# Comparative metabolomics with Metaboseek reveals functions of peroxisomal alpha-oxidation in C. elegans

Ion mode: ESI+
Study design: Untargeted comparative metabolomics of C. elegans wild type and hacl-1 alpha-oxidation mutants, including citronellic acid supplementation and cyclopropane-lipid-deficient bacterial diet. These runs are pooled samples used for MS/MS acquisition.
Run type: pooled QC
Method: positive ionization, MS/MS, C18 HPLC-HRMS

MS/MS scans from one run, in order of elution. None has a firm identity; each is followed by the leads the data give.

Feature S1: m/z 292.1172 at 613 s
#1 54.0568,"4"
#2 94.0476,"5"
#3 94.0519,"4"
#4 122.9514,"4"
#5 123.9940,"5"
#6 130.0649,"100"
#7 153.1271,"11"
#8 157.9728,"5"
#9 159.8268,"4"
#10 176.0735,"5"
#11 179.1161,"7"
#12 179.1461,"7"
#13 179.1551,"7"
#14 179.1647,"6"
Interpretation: Ion formula probably C15H18NO5+.
Peaks:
- 130.0649: C9H8N+

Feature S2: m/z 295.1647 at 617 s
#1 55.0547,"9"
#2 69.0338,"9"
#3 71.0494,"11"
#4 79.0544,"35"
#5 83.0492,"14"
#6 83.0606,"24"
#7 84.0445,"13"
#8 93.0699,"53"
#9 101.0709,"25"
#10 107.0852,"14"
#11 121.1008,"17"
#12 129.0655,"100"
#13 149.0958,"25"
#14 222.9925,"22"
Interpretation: C15H23N2O4+; most likely C15H22N2O4 as [M+H]+. No structure assigned. Likely class: Carboxylic acids and derivatives.
Peaks:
- 149.0958: C10H13O+
- 129.0655: C5H9N2O2+
- 121.1008: C9H13+
- 107.0852: C8H11+
- 101.0709: C4H9N2O+
- 93.0699: C7H9+
- 84.0445: C4H6NO+
- 83.0606: C4H7N2+
- 83.0492: C5H7O+
- 79.0544: C6H7+
- 71.0494: C4H7O+
- 69.0338: C4H5O+
- 55.0547: C4H7+

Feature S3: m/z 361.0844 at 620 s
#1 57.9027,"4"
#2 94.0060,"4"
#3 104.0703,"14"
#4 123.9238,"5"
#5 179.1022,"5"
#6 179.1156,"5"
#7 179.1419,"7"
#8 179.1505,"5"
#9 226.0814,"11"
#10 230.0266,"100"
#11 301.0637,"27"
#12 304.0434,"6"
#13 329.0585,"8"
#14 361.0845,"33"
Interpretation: Precursor loses C2H4O2 to 301.0637. Low-mass fragments fit 104.0703 C4H10NO2+.

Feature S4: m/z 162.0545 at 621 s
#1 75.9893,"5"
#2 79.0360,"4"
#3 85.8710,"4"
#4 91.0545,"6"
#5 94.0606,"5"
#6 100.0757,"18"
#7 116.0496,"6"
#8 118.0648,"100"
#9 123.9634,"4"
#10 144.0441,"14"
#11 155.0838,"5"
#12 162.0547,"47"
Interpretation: [M+H]+ of C9H7NO2; probably Indole-3-carboxylic acid, O=C(O)c1c[nH]c2ccccc12 or a near isomer. Likely class: Indoles and derivatives.
Peaks:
- 162.0547: precursor
- 144.0441: C9H6NO+ (loss of H2O)
- 118.0648: C8H8N+ (loss of CO2)
- 116.0496: C8H6N+ (loss of CH2O2)
- 91.0545: C7H7+ (loss of C2HNO2)

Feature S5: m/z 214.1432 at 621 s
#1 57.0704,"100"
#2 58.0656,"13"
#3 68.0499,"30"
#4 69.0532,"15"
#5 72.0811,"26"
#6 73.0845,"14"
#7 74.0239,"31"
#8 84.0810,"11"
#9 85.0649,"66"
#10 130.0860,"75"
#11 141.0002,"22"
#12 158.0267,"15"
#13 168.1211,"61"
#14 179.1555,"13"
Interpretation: C11H20NO3+; most likely C11H19NO3 as [M+H]+. No structure assigned.
Peaks:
- 130.0860: C6H12NO2+ (loss of C5H8O)
- 85.0649: C5H9O+
- 84.0810: C5H10N+
- 74.0239: C2H4NO2+
- 72.0811: C4H10N+
- 68.0499: C4H6N+
- 58.0656: C3H8N+
- 57.0704: C4H9+

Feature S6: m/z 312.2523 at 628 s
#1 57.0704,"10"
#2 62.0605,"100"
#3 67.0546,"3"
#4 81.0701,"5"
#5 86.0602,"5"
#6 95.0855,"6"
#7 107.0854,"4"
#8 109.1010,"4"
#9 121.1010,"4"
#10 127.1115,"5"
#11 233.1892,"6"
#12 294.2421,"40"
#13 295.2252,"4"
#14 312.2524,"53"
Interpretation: A weak lead: NAE 16:2;O, C18H33NO3, [M+H]+.
Peaks:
- 312.2524: precursor
- 294.2421: C18H32NO2+ (loss of H2O)
- 233.1892: C16H25O+ (loss of C2H9NO2)
- 127.1115: C8H15O+
- 121.1010: C9H13+
- 107.0854: C8H11+
- 95.0855: C7H11+
- 86.0602: C4H8NO+
- 81.0701: C6H9+
- 62.0605: C2H8NO+
- 57.0704: C4H9+

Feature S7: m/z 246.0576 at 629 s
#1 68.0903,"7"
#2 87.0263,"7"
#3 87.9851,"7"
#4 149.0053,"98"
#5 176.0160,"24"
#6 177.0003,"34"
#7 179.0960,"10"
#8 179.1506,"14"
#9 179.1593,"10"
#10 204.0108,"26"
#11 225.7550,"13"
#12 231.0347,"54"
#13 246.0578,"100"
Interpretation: Precursor loses C3H6 to 204.0108. Formula candidates: C13H12NO2S+ 0.89; C7H13NNaO7+ 0.10. Under C13H12NO2S+: fragments: 204.0108 C10H6NO2S+, 177.0003 C9H5O2S+, 176.0160 C9H6NOS+, 149.0053 C8H5OS+, 87.9851 C2H2NOS+, 87.0263 C4H7S+.

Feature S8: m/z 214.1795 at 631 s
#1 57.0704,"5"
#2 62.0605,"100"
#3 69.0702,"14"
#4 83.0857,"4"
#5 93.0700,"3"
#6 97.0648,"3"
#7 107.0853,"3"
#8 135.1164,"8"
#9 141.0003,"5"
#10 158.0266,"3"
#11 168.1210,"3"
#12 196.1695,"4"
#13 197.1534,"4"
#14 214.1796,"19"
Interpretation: Composition C12H24NO2+; not identified further. Likely class: Organonitrogen compounds.
Peaks:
- 214.1796: precursor
- 197.1534: C12H21O2+ (loss of NH3)
- 196.1695: C12H22NO+ (loss of H2O)
- 135.1164: C10H15+ (loss of C2H9NO2)
- 69.0702: C5H9+
- 62.0605: C2H8NO+
- 57.0704: C4H9+

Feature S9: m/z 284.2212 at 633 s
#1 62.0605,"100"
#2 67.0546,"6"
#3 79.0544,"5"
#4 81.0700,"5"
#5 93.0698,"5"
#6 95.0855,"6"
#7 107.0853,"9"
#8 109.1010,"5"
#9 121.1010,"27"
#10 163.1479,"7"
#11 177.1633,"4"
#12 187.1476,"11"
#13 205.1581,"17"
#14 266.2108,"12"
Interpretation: C16H30NO3+; most likely C16H29NO3 as [M+H]+. No structure assigned.
Peaks:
- 266.2108: C16H28NO2+ (loss of H2O)
- 205.1581: C14H21O+ (loss of C2H9NO2)
- 187.1476: C14H19+ (loss of C2H11NO3)
- 163.1479: C12H19+
- 121.1010: C9H13+
- 109.1010: C8H13+
- 107.0853: C8H11+
- 95.0855: C7H11+
- 93.0698: C7H9+
- 81.0700: C6H9+
- 79.0544: C6H7+
- 67.0546: C5H7+
- 62.0605: C2H8NO+

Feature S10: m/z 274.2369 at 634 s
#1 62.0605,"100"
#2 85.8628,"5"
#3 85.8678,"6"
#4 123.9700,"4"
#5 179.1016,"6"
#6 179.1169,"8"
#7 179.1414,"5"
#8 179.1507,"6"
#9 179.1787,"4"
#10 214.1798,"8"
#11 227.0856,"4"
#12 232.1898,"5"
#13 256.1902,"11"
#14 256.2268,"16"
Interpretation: C15H32NO3+; most likely C15H31NO3 as [M+H]+. No structure assigned.
Peaks:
- 256.2268: C15H30NO2+ (loss of H2O)
- 232.1898: C12H26NO3+ (loss of C3H6)
- 214.1798: C12H24NO2+ (loss of C3H8O)
- 179.1787: C13H23+ (loss of C2H9NO3)
- 62.0605: C2H8NO+

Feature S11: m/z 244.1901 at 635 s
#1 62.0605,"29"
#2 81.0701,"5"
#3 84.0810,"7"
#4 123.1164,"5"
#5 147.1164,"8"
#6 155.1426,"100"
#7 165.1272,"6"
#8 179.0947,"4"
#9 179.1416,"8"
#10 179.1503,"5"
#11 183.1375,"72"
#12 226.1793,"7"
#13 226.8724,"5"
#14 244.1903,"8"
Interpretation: C13H26NO3+; most likely C13H25NO3 as [M+H]+. No structure assigned.
Peaks:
- 244.1903: precursor
- 226.1793: C13H24NO2+ (loss of H2O)
- 183.1375: C11H19O2+ (loss of C2H7NO)
- 165.1272: C11H17O+ (loss of C2H9NO2)
- 155.1426: C10H19O+ (loss of C3H7NO2)
- 147.1164: C11H15+ (loss of C2H11NO3)
- 123.1164: C9H15+
- 84.0810: C5H10N+
- 81.0701: C6H9+
- 62.0605: C2H8NO+

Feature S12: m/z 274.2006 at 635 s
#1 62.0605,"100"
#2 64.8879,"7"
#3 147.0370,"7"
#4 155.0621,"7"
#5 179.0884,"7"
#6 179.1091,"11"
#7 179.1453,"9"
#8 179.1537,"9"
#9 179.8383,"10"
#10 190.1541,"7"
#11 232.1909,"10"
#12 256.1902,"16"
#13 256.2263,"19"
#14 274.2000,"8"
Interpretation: C14H28NO4+; most likely C14H27NO4 as [M+H]+. No structure assigned.
Chance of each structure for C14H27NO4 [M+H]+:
- O=C(O)CCCCCCCCCCC(=O)NCCO (44%)
- not listed (56%)
Peaks:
- 274.2000: precursor
- 256.1902: C14H26NO3+ (loss of H2O)
- 232.1909: C12H26NO3+ (loss of C2H2O)
- 62.0605: C2H8NO+

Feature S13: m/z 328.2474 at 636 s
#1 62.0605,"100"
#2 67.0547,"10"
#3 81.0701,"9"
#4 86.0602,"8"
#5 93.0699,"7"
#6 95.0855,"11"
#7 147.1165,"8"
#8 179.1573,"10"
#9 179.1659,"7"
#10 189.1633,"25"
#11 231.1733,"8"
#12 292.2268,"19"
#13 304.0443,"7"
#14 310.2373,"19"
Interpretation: A weak lead: NAE 16:2;O2, C18H33NO4, [M+H]+.
Peaks:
- 310.2373: C18H32NO3+ (loss of H2O)
- 292.2268: C18H30NO2+ (loss of 2 H2O)
- 231.1733: C16H23O+ (loss of C2H11NO3)
- 147.1165: C11H15+
- 95.0855: C7H11+
- 93.0699: C7H9+
- 86.0602: C4H8NO+
- 81.0701: C6H9+
- 67.0547: C5H7+
- 62.0605: C2H8NO+

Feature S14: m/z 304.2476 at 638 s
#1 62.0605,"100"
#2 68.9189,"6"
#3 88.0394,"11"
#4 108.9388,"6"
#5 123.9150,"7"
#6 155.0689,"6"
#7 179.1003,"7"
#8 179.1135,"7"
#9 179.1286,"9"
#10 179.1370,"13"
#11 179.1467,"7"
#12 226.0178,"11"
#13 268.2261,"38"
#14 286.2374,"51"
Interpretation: Precursor loses H2O to 286.2374, 2 H2O to 268.2261. Low-mass fragments fit 88.0394 C3H6NO2+.

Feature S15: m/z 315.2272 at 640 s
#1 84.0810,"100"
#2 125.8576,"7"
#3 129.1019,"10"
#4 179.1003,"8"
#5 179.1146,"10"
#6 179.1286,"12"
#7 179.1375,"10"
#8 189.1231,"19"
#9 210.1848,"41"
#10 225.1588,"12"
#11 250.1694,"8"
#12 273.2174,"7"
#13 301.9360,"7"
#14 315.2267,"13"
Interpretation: Low-mass fragments fit 129.1019 C6H13N2O+, 84.0810 C5H10N+. Often a marker: 84.0810 (lysine or pipecolate immonium); isomers are possible. Formula candidates: C16H31N2O4+ 0.45.

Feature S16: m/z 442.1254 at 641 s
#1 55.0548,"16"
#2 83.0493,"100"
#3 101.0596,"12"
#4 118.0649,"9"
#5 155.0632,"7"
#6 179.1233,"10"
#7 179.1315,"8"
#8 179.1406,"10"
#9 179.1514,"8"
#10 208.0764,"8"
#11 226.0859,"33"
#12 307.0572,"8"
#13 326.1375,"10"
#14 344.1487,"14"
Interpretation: Precursor loses H3PO4 to 344.1487. Low-mass fragments fit 118.0649 C8H8N+, 101.0596 C5H9O2+, 83.0493 C5H7O+.

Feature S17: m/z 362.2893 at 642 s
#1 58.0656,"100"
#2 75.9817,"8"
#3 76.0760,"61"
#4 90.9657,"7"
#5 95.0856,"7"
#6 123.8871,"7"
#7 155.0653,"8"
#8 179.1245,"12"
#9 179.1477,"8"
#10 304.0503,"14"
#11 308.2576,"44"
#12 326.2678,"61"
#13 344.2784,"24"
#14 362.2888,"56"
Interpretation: C19H40NO5+; most likely C19H39NO5 as [M+H]+. No structure assigned.
Peaks:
- 362.2888: precursor
- 344.2784: C19H38NO4+ (loss of H2O)
- 326.2678: C19H36NO3+ (loss of 2 H2O)
- 308.2576: C19H34NO2+ (loss of 3 H2O)
- 95.0856: C7H11+
- 76.0760: C3H10NO+
- 58.0656: C3H8N+

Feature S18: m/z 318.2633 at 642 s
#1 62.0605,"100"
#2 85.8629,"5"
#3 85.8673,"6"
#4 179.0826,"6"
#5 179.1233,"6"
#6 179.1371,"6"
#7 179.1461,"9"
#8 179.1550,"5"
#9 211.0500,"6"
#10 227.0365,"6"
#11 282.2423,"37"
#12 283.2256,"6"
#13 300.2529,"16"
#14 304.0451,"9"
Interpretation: Ion formula probably C17H36NO4+.
Peaks:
- 300.2529: C17H34NO3+ (loss of H2O)
- 283.2256: C17H31O3+ (loss of H2O + NH3)
- 282.2423: C17H32NO2+ (loss of 2 H2O)
- 62.0605: C2H8NO+

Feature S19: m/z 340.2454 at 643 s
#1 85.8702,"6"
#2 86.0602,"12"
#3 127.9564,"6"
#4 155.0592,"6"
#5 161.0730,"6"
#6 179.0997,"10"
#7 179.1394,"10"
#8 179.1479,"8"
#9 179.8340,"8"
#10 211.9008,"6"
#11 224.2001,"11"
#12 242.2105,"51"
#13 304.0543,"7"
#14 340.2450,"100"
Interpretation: Ion formula probably C17H35NNaO4+. Another ion of the same compound would help confirm this.
Peaks:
- 340.2450: precursor
- 242.2105: C14H28NO2+ (loss of C3H7NaO2)
- 224.2001: C14H26NO+
- 179.1394: C10H20NaO+
- 86.0602: C4H8NO+

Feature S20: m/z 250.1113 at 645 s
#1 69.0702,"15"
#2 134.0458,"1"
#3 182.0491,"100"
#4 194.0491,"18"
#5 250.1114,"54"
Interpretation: [M+H]+ of C11H15N5S; best candidate, uncertain: N-(3-methylbut-2-enyl)-2-methylsulfanyl-7H-purin-6-amine, CSc1nc(NCC=C(C)C)c2[nH]cnc2n1.
Chance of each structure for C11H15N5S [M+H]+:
- N-(3-methylbut-2-enyl)-2-methylsulfanyl-7H-purin-6-amine, CSc1nc(NCC=C(C)C)c2[nH]cnc2n1 (62%)
- not listed (38%)
Peaks:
- 250.1114: precursor
- 194.0491: C7H8N5S+ (loss of C4H8)
- 182.0491: C6H8N5S+ (loss of C5H8)
- 69.0702: C5H9+

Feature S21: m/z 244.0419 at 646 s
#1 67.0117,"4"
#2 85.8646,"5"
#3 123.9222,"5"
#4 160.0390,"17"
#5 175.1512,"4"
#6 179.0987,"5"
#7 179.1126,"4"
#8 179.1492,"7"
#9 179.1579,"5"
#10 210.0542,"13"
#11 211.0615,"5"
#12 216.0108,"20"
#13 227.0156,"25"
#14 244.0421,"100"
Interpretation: Precursor loses NH3 to 227.0156, C2H4 to 216.0108, H2S to 210.0542. Formula candidates: C13H10NO2S+ 0.88. The first would be C13H9NO2S as [M+H]+. Under C13H10NO2S+: fragments: 227.0156 C13H7O2S+, 216.0108 C11H6NO2S+, 210.0542 C13H8NO2+, 160.0390 C9H6NO2+.

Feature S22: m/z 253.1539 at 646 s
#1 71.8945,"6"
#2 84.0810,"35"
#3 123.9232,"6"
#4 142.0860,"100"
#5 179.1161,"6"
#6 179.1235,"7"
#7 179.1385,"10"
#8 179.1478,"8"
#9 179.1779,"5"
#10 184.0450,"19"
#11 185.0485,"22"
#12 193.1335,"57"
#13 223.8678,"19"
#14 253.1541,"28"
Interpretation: Precursor loses C2H4O2 to 193.1335. Low-mass fragments fit 142.0860 C7H12NO2+, 84.0810 C5H10N+. Often a marker: 84.0810 (lysine or pipecolate immonium); isomers are possible. Formula candidates: C13H21N2O3+ 0.41.

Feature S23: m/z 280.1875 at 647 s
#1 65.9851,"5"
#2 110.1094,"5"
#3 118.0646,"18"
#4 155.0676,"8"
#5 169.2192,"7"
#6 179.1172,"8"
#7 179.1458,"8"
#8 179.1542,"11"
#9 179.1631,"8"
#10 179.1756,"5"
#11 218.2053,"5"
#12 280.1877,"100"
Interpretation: Composition C14H27NNaO3+; not identified further. Another ion of the same compound would help confirm this.

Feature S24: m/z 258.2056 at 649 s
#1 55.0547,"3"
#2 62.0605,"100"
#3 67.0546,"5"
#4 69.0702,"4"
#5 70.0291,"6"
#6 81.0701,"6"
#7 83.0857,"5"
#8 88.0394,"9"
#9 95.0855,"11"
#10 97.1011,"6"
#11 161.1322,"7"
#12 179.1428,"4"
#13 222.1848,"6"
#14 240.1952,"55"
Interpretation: A weak lead: NAE 12:1;O, C14H27NO3, [M+H]+.
Peaks:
- 240.1952: C14H26NO2+ (loss of H2O)
- 222.1848: C14H24NO+ (loss of 2 H2O)
- 161.1322: C12H17+ (loss of C2H11NO3)
- 97.1011: C7H13+
- 95.0855: C7H11+
- 88.0394: C3H6NO2+
- 83.0857: C6H11+
- 81.0701: C6H9+
- 70.0291: C3H4NO+
- 67.0546: C5H7+
- 62.0605: C2H8NO+

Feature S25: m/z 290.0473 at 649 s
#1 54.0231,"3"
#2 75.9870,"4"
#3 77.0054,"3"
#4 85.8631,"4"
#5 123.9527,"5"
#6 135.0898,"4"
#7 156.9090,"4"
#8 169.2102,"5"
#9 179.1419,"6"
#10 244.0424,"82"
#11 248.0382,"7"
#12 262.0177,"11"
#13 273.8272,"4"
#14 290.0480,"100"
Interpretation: Precursor loses CH2O2 to 244.0424. Formula candidates: C14H12NO4S+ 0.26.

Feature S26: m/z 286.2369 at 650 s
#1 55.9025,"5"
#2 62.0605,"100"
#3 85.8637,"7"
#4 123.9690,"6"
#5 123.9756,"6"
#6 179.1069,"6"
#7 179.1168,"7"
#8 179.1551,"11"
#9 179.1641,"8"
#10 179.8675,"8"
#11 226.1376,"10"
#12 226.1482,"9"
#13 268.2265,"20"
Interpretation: C16H32NO3+; most likely C16H31NO3 as [M+H]+. No structure assigned.
Peaks:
- 268.2265: C16H30NO2+ (loss of H2O)
- 62.0605: C2H8NO+

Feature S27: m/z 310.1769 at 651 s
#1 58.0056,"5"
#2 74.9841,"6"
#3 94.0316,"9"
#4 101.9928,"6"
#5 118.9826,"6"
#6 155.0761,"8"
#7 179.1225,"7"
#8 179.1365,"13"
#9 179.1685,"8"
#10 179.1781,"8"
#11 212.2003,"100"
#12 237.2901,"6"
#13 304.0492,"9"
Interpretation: C15H29KNO3+; most likely C15H29NO3 as [M+K]+. No structure assigned. Another ion of the same compound would help confirm this.
Peaks:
- 212.2003: C13H26NO+ (loss of C2H3KO2)
- 179.1781: C13H23+

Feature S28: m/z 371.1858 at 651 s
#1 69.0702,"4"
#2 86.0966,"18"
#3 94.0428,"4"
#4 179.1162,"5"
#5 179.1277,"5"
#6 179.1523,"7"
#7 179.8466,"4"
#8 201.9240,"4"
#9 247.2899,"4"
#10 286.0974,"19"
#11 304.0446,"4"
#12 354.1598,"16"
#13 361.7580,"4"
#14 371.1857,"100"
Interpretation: Precursor loses NH3 to 354.1598. Formula candidates: C23H23N4O+ 0.80. The first would be C23H22N4O as [M+H]+. Under C23H23N4O+: fragment formulas: 354.1598 C23H20N3O+, 286.0974 C18H12N3O+, 86.0966 C5H12N+, 69.0702 C5H9+.

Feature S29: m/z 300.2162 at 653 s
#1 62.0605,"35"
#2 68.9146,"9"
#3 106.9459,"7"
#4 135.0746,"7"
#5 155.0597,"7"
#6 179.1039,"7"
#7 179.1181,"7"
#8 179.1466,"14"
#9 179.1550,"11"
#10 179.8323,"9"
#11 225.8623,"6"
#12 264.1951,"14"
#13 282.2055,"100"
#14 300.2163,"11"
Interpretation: Precursor loses H2O to 282.2055, 2 H2O to 264.1951.
